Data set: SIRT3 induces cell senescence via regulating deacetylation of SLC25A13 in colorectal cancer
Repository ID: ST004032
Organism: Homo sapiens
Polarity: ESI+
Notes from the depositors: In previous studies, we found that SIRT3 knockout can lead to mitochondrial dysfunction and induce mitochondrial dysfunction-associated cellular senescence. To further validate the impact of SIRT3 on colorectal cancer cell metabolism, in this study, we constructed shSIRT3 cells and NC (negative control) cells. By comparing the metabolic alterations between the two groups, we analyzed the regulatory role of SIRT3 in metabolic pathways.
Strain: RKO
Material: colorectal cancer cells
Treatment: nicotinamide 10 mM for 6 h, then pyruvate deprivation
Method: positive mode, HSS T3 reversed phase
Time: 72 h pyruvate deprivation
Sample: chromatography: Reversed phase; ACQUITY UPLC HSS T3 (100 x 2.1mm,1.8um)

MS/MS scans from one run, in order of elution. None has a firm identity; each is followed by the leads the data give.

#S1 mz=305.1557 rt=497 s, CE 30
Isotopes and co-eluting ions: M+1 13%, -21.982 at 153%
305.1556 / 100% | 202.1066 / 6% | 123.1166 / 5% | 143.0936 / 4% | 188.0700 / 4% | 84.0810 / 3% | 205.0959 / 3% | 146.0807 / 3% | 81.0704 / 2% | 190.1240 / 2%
Fragments with one fitting formula: 123.1166 C9H15+, 84.0810 C5H10N+, 81.0704 C6H9+. Often a marker: 84.0810 (lysine or pipecolate immonium); isomers are possible. No formula scored well. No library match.

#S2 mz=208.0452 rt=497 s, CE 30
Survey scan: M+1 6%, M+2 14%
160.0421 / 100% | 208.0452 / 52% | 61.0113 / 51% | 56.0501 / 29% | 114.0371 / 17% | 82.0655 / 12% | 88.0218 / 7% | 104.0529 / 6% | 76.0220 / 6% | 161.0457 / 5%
Tentative composition C7H14NO2S2+. Likely class: Carboxylic acids and derivatives.
Peak assignments: 208.0452 C7H14NO2S2+ precursor | 160.0421 C6H10NO2S+ (loss of CH4S) | 114.0371 C5H8NS+ (loss of C2H6O2S) | 104.0529 C4H10NS+ (loss of C3H4O2S) | 88.0218 C3H6NS+ (loss of C4H8O2S) | 82.0655 C5H8N+ (loss of C2H6O2S2) | 76.0220 C2H6NS+ (loss of C5H8O2S) | 61.0113 C2H5S+ (loss of C5H9NO2S) | 56.0501 C3H6N+ (loss of C4H8O2S2)
Structure candidates, most likely first: CSCCC1NC(C(=O)O)CS1 as [M+H]+ (24%) | CSCCC(O)NC(CS)C(=O)O as [M+H-H2O]+ (in silico) (5%) | not listed (71%)

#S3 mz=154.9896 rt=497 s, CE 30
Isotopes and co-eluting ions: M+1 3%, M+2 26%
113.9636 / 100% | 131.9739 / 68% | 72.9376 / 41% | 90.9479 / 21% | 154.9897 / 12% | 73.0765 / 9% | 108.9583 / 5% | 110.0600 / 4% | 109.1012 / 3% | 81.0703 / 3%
Likely inorganic or metal-containing ion.

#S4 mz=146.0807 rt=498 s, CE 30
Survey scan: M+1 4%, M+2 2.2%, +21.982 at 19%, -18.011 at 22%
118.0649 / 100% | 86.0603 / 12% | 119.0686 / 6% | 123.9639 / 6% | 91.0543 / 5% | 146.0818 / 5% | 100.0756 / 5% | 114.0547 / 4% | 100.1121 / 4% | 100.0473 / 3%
Ion C6H12NO3+, likely [M+H]+ of C6H11NO3; structure open. Some main peaks are unassigned, so the spectrum may be mixed.

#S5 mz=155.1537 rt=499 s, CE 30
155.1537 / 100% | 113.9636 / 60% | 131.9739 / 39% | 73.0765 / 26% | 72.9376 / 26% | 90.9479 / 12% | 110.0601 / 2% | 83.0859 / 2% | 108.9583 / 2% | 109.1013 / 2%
Tentative composition C9H19N2+. The call may need more than this one scan. Some main peaks are unassigned, so the spectrum may be mixed. The spectrum may be mixed.

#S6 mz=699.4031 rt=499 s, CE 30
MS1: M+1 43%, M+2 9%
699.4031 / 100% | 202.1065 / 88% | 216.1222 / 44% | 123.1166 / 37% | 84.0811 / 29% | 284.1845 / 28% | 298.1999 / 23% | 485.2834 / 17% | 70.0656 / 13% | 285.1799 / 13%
Fragments with one fitting formula: 123.1166 C9H15+, 84.0811 C5H10N+, 70.0656 C4H8N+. Often a marker: 84.0811 (lysine or pipecolate immonium); isomers are possible. No formula scored well. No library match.

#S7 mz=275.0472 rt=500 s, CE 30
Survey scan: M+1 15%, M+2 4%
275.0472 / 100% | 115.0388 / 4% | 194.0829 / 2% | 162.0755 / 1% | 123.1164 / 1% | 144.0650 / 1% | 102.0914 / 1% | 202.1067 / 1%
[M+H]+ of C13H10N2O3S; best candidate, uncertain: Ensulizole, O=S(=O)(O)c1ccc2nc(-c3ccccc3)[nH]c2c1.
Peak assignments: 275.0472 C13H11N2O3S+ precursor | 194.0829 C13H10N2+• | 115.0388 C5H7O3+ (loss of C8H4N2S)
Structure candidates for C13H10N2O3S [M+H]+, most likely first: Ensulizole, O=S(=O)(O)c1ccc2nc(-c3ccccc3)[nH]c2c1 (62%) | not listed (38%)

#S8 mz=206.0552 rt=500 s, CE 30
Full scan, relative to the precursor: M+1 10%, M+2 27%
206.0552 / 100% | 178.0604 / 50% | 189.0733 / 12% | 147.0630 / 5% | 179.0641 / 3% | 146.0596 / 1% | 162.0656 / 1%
Neutral losses: CO to 178.0604. Tentative formulas, best first: C9H8N3O3+ 0.84. The first would be C9H7N3O3 as [M+H]+. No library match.

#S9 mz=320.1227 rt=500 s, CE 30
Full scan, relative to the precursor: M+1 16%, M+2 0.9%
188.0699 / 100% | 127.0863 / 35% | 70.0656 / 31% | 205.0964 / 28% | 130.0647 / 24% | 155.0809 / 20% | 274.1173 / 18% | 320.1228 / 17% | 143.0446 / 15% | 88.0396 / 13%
[M+H]+ of C15H17N3O5; probably aspartyltryptophan, NC(CC(=O)O)C(=O)NC(Cc1c[nH]c2ccccc12)C(=O)O or a near isomer. Likely class: Carboxylic acids and derivatives.
Peak assignments: 320.1228 C15H18N3O5+ precursor | 205.0964 C11H13N2O2+ (loss of C4H5NO3) | 188.0699 C11H10NO2+ (loss of C4H8N2O3) | 155.0809 C7H11N2O2+ (loss of C8H7NO3) | 143.0446 C5H7N2O3+ (loss of C10H11NO2) | 130.0647 C9H8N+ (loss of C6H10N2O5) | 127.0863 C6H11N2O+ (loss of C9H7NO4) | 88.0396 C3H6NO2+ | 70.0656 C4H8N+
Structure candidates for C15H17N3O5 [M+H]+, most likely first: aspartyltryptophan, NC(CC(=O)O)C(=O)NC(Cc1c[nH]c2ccccc12)C(=O)O (72%) | not listed (28%)

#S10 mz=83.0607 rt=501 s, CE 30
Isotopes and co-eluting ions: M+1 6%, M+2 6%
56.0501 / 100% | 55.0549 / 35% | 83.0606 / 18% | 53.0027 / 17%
Ion C4H7N2+, likely [M+H]+ of C4H6N2; structure open.
Peak assignments: 83.0606 C4H7N2+ precursor | 56.0501 C3H6N+ (loss of HCN)
Structure candidates for C4H6N2 [M+H]+, most likely first: Fomepizole, Cc1cn[nH]c1 (23%) | 4-methylimidazole, Cc1cnc[nH]1 (6%) | 1-Methylimidazole, Cn1ccnc1 (5%) | 2-Methylimidazole, Cc1ncc[nH]1 (4%) | not listed (62%)

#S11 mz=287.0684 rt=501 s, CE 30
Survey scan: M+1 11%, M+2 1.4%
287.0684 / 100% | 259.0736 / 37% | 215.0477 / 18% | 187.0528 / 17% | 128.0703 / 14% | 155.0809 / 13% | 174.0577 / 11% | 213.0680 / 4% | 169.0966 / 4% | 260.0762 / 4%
Tentative composition C11H15N2O5S+.
Peak assignments: 287.0684 C11H15N2O5S+ precursor | 259.0736 C10H15N2O4S+ (loss of CO) | 215.0477 C8H11N2O3S+ (loss of C3H4O2) | 187.0528 C7H11N2O2S+ (loss of C4H4O3) | 174.0577 C7H12NO2S+ (loss of C4H3NO3) | 169.0966 C8H13N2O2+ (loss of C3H2O3S) | 155.0809 C7H11N2O2+ (loss of C4H4O3S) | 128.0703 C6H10NO2+ (loss of C5H5NO3S)

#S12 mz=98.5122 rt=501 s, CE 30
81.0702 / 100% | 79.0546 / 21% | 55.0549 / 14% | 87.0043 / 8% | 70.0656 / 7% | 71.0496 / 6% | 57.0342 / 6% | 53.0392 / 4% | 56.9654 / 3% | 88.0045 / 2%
No formula scored well. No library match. The spectrum may be mixed.

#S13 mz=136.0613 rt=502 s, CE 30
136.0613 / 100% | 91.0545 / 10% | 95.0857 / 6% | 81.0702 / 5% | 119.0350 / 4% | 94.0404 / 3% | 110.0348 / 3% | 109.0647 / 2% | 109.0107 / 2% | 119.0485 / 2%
Ion formula C5H6N5+; adduct and structure open. The spectrum may be mixed.

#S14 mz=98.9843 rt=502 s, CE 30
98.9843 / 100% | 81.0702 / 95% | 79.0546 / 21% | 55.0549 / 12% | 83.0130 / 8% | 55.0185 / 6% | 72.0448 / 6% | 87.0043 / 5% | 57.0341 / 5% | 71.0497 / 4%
No formula scored well. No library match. The spectrum may be mixed.

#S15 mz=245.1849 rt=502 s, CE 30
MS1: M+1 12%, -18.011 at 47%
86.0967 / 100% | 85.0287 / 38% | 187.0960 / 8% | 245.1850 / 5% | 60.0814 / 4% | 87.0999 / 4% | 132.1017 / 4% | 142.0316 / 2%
[M+H]+ of C12H24N2O3; a weak lead is Leucylleucine, CC(C)CC(N)C(=O)NC(CC(C)C)C(=O)O or something close to it. Likely class: Carboxylic acids and derivatives.
Peak assignments: 245.1850 C12H25N2O3+ precursor | 86.0967 C5H12N+ (loss of C7H13NO3) | 85.0287 C4H5O2+ (loss of C8H20N2O) | 60.0814 C3H10N+ (loss of C9H15NO3)
Structure candidates for C12H24N2O3 [M+H]+, most likely first: Leucylleucine, CC(C)CC(N)C(=O)NC(CC(C)C)C(=O)O (56%) | H-Leu-Ile-OH, CCC(C)C(NC(=O)C(N)CC(C)C)C(=O)O (5%) | H-Ile-Leu-OH, CCC(C)C(N)C(=O)NC(CC(C)C)C(=O)O (4%) | Isoleucylisoleucine, CCC(C)C(N)C(=O)NC(C(=O)O)C(C)CC (3%) | not listed (32%)
